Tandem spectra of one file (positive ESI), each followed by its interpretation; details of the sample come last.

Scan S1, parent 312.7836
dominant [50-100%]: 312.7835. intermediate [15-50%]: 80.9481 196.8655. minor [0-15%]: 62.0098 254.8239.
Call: Probably not a sample metabolite as such: salt cluster ion, Cl5Na6+. Estimated probability 0.91. Retention 1.3 min.

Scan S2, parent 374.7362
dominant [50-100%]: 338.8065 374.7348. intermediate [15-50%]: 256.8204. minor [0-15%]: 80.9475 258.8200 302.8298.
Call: Reads as inorganic or metal-containing ion. Estimated probability 0.80. Retention 1.3 min.

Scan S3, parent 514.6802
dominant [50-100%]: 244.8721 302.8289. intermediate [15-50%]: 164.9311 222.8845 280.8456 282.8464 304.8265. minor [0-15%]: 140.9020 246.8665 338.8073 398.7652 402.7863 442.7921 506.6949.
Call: Reads as inorganic or metal-containing ion. Estimated probability 0.80. Retention 1.3 min.

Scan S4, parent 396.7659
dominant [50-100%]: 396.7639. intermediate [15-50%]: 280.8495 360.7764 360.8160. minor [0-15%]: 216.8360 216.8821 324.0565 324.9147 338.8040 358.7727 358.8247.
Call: Reads as inorganic or metal-containing ion. Estimated probability 0.80. Retention 1.3 min.

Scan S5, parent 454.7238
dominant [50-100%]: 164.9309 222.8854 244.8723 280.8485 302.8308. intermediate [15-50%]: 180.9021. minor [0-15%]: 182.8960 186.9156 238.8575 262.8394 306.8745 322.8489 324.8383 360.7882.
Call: Reads as inorganic or metal-containing ion. Estimated probability 0.80. Retention 1.3 min.

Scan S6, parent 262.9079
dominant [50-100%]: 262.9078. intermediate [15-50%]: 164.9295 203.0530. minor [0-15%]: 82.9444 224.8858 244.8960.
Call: Reads as inorganic or metal-containing ion. Estimated probability 0.80. Retention 1.3 min.

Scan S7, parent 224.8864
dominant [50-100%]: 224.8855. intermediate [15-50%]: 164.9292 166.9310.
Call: Reads as inorganic or metal-containing ion. This scan alone may not settle the call. Estimated probability 0.74. Retention 1.3 min.

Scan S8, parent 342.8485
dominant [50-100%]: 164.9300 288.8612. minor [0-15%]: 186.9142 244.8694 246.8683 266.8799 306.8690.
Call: Reads as inorganic or metal-containing ion. Estimated probability 0.80. Retention 1.3 min.

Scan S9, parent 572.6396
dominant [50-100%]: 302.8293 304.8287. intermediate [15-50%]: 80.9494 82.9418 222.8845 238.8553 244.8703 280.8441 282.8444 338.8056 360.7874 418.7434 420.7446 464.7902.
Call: Reads as inorganic or metal-containing ion. Estimated probability 0.80. Retention 1.4 min.

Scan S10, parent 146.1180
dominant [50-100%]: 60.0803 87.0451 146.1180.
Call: The ion is C7H16NO2+. This scan alone may not settle the call. Estimated probability 0.98. Retention 1.4 min.
Annotated peaks: 60.0803 = C3H10N+ | 87.0451 = C4H7O2+ | 146.1180 = C7H16NO2+ (precursor)

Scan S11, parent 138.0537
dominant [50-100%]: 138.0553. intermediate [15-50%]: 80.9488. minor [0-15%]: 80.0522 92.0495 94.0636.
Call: Ion formula probably C7H8NO2+. Retention 1.4 min.

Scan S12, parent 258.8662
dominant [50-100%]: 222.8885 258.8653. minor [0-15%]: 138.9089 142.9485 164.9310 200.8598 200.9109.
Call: Reads as inorganic or metal-containing ion. Estimated probability 0.80. Retention 1.4 min.

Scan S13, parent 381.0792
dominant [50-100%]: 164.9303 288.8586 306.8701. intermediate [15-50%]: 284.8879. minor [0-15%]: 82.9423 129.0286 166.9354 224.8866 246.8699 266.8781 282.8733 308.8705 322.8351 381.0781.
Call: Reads as inorganic or metal-containing ion. Estimated probability 0.80. Retention 1.5 min.

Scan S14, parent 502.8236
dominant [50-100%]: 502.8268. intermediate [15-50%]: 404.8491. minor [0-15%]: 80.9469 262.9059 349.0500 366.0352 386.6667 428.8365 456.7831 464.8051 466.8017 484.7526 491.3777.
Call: Reads as inorganic or metal-containing ion. Estimated probability 0.65. Retention 1.5 min.

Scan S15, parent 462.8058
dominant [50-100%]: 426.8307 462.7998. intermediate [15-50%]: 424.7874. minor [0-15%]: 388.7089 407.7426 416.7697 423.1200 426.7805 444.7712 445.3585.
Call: Reads as inorganic or metal-containing ion. Estimated probability 0.80. Retention 1.5 min.

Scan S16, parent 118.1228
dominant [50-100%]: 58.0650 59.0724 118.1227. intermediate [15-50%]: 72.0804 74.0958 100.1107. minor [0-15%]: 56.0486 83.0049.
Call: [M+H]+ of C6H15NO, probably N,N-Diethylethanolamine, CCN(CC)CCO. Class: Organonitrogen compounds. Estimated probability 0.85. Retention 1.5 min.
Structure candidates for C6H15NO [M+H]+, most likely first: N,N-Diethylethanolamine, CCN(CC)CCO (85%) | not listed (15%)
Annotated peaks: 56.0486 = C3H6N+ | 58.0650 = C3H8N+ | 72.0804 = C4H10N+ | 74.0958 = C4H12N+ | 118.1227 = C6H16NO+ (precursor)

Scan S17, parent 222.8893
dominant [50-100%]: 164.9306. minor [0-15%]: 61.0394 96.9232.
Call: Reads as inorganic or metal-containing ion. This scan alone may not settle the call. Estimated probability 0.78. Retention 1.7 min.

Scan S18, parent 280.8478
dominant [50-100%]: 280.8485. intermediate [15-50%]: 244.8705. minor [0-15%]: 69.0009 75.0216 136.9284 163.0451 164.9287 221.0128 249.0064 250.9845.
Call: Reads as inorganic or metal-containing ion. Estimated probability 0.65. Retention 1.7 min.

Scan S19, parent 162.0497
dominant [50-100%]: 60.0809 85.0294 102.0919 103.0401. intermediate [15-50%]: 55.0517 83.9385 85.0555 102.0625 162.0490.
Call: No confident match or formula. Retention 1.7 min.

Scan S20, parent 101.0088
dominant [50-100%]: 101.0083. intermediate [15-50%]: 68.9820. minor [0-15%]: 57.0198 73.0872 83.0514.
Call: Reads as inorganic or metal-containing ion. This scan alone may not settle the call. Estimated probability 0.78. Retention 1.7 min.

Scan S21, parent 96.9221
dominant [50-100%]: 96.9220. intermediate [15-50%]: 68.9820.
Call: Reads as inorganic or metal-containing ion. Estimated probability 0.80. Retention 1.7 min.

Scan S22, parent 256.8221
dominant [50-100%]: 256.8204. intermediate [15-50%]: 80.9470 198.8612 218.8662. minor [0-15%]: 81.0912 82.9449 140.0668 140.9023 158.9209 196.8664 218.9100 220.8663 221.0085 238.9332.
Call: Reads as inorganic or metal-containing ion. This scan alone may not settle the call. Estimated probability 0.65. Retention 1.8 min.

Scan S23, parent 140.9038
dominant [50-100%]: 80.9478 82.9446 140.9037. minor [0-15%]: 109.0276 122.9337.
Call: The ion is CHCl3Na+. Retention 1.8 min.

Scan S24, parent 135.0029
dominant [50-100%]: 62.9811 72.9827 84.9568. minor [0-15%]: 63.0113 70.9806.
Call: Reads as inorganic or metal-containing ion. Estimated probability 0.65. Retention 1.8 min.

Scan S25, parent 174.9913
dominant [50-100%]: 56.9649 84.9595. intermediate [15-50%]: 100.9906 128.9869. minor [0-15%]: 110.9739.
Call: Probably not a sample metabolite as such: calcium adduct ion, CaC4H7O5+. Estimated probability 0.93. Retention 1.9 min.

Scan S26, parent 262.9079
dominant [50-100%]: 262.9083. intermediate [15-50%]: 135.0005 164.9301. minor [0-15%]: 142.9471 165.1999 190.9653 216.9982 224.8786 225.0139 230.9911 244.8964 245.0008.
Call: Reads as inorganic or metal-containing ion. This scan alone may not settle the call. Estimated probability 0.78. Retention 1.9 min.

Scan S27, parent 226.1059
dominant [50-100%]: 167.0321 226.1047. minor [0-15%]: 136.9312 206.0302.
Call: [M+Na]+ of C9H17NO4, probably Acetylcarnitine, CC(=O)OC(CC(=O)O)C[N+](C)(C)C. Class: Carboxylic acids and derivatives. Another ion of the same compound would help confirm this. Estimated probability 0.75. Retention 1.9 min.
Annotated peaks: 167.0321 = C6H8NaO4+ | 226.1047 = C9H17NNaO4+ (precursor)

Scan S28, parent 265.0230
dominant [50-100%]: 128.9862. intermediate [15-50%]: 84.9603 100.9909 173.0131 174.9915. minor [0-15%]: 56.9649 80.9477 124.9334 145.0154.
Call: Probably not a sample metabolite as such: calcium adduct ion, CaC7H13O8+. Estimated probability 0.84. Retention 1.9 min.

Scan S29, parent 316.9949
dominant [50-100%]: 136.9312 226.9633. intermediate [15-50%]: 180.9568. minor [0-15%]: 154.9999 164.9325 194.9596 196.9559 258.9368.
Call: Reads as inorganic or metal-containing ion. Estimated probability 0.80. Retention 1.9 min.

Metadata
Organism or sample type: Mus musculus
MS platform: 6545 Q-TOF LC/MS
Latitude and longitude as deposited: 40.00 N, 83.02 W
Health: ARDS
Extract: chloroform-methanol-water (1:3:1)
Treatment: ARDS, engineered EVs (IL4)
Material: bronchoalveolar lavage fluid
Study: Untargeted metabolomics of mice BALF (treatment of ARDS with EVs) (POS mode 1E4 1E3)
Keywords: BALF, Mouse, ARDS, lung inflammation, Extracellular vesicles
